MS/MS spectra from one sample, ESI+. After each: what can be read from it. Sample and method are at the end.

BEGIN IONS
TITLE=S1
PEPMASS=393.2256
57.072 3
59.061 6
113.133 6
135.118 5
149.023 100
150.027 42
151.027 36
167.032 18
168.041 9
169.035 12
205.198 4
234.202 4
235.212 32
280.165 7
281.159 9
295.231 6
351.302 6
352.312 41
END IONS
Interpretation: Ion formula probably C22H33O6+. RT 199 s.

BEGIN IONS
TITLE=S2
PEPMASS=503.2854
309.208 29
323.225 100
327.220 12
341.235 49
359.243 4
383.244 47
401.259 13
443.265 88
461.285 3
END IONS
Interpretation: Losses from the precursor: C2H4O2 to 443.265, C6H10O5 to 341.235, C6H12O6 to 323.225. RT 196 s.

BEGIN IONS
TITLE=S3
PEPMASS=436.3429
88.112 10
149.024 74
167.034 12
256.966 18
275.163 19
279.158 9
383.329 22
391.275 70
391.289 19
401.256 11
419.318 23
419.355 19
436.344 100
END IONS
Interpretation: Likely formula C26H42O4 ([M+NH4]+, ion C26H46NO4+). RT 204 s.

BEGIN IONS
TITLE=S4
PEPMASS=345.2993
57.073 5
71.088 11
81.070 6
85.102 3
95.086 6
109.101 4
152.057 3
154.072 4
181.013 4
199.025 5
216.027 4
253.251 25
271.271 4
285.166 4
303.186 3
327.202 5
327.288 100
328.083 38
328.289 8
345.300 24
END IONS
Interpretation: Tentatively the lipid MG 17:0 (C20H40O4, [M+H]+). This scan alone may not settle the call. (p = 0.52). RT 198 s.
Peak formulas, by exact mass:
m/z 81.070 C6H9+
m/z 95.086 C7H11+
m/z 253.251 C17H33O+ loss of C3H8O3
m/z 327.288 C20H39O3+ loss of H2O
m/z 345.300 precursor

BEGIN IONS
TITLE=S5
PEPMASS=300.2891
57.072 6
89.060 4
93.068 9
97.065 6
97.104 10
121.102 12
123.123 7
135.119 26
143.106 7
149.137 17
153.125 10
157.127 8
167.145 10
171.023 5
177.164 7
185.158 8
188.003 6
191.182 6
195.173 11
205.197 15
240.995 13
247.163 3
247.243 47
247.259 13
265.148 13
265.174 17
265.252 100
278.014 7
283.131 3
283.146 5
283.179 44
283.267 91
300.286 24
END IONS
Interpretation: The ion is C18H38NO2+. This scan alone may not settle the call. RT 203 s.

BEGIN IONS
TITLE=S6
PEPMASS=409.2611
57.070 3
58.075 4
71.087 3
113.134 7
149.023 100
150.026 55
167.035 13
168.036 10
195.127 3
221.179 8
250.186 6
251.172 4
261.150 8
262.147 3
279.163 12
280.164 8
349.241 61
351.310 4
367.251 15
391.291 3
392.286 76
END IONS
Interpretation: Losses from the precursor: C2H2O to 367.251, C2H4O2 to 349.241. Fragments with one fitting formula: 113.134 C8H17+. RT 204 s.

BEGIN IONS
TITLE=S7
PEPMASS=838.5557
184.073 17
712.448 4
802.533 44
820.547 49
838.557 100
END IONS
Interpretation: Tentatively the lipid PC 38:6;O2 (C46H80NO10P, [M+H]+). (p = 0.51). RT 192 s.
Peak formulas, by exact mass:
m/z 184.073 C5H15NO4P+
m/z 802.533 C46H77NO8P+ loss of 2 H2O
m/z 820.547 C46H79NO9P+ loss of H2O
m/z 838.557 precursor

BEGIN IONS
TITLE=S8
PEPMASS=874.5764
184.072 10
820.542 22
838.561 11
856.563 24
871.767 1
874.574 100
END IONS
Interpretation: Ion formula probably C46H85NO12P+. (p = 0.65). RT 192 s.
Structure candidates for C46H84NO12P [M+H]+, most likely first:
CCC=CCC(O)C=CC1OC(O)CC(O)C1CC=CCCCC(=O)OC(COC(=O)CCCCCCCCCCCCCCCCC)COP(=O)([O-])OCC[N+](C)(C)C, p=0.22
CCCCCCCCCCCCCCCCCC(=O)OCC(COP(=O)([O-])OCC[N+](C)(C)C)OC(=O)CCCC=CCC1C2CC(OO2)C1C=CC(CCCCC)OO, p=0.10
CCCCCCC=CCCCCCCCCCC(=O)OC(COC(=O)CCCCC(=O)CC1C(O)CC(O)C1C=CC(O)CCCCC)COP(=O)([O-])OCC[N+](C)(C)C, p=0.07
CCCCCCC=CCCCCCCCCCC(=O)OC(COC(=O)CCCC=CCC1C(O)CC(O)OC1C=CC(O)CCCCC)COP(=O)([O-])OCC[N+](C)(C)C, p=0.03
something else, p=0.58
Peak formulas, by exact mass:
m/z 184.072 C5H15NO4P+
m/z 820.542 C46H79NO9P+ loss of 3 H2O
m/z 838.561 C46H81NO10P+ loss of 2 H2O
m/z 856.563 C46H83NO11P+ loss of H2O
m/z 874.574 precursor

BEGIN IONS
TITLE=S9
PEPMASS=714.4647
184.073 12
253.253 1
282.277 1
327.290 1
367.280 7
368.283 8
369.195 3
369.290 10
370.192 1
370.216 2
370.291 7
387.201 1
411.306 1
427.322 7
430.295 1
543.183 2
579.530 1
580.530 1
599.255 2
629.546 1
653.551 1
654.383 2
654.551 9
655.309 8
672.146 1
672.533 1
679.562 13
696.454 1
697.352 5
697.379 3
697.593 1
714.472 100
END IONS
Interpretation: Ion formula probably C38H69NO9P+. This scan alone may not settle the call. RT 195 s.

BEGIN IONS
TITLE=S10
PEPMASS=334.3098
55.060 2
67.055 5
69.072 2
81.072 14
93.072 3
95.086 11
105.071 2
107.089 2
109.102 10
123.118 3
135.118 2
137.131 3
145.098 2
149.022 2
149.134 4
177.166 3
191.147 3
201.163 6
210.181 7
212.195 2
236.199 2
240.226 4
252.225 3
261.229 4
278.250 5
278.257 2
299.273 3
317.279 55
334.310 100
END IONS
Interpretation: The ion is C22H40NO+. This scan alone may not settle the call. RT 209 s.

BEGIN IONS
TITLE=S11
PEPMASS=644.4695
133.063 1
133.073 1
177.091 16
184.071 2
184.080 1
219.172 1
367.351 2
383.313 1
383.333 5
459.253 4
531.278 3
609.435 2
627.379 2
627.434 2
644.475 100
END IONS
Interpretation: Ion formula probably C35H66NO9+. RT 204 s.

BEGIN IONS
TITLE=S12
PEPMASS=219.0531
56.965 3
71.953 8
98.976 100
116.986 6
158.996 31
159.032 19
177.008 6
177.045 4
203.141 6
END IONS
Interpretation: Reads as metal adduct ion. (p = 0.60). RT 208 s.

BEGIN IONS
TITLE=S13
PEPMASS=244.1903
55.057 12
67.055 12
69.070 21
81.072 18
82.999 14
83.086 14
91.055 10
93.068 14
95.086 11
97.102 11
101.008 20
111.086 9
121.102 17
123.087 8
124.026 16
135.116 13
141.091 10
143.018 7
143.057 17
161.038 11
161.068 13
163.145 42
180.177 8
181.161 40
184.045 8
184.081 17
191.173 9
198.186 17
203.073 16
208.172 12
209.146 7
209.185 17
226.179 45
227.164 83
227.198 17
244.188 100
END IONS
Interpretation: Losses from the precursor: NH3 to 227.164, CH2O2 to 198.186. Fragments with one fitting formula: 97.102 C7H13+, 95.086 C7H11+, 83.086 C6H11+, 69.070 C5H9+, 67.055 C5H7+. RT 201 s.

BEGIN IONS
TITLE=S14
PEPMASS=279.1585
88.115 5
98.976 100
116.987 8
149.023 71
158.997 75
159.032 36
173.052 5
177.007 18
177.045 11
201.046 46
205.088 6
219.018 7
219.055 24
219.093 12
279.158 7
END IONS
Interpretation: Probably not a sample metabolite as such: calcium adduct ion, CaC10H27N2O4+. (p = 0.73). RT 198 s.

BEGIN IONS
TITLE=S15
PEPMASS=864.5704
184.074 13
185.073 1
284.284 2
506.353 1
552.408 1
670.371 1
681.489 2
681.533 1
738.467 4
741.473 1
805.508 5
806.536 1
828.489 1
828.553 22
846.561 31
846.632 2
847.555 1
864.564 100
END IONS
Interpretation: Losses from the precursor: H2O to 846.561, 2 H2O to 828.553. RT 197 s.

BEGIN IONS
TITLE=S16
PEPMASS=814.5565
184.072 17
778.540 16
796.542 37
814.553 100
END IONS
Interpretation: Ion formula probably C44H81NO10P+. RT 192 s.

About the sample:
Organism: Rattus norvegicus
Time: 52 weeks of diet
Material: plasma
Genotype: low capacity runner
Feeding state: Fast
Method: reversed phase LC-QTOF
Treatment: caloric restriction 40%
Data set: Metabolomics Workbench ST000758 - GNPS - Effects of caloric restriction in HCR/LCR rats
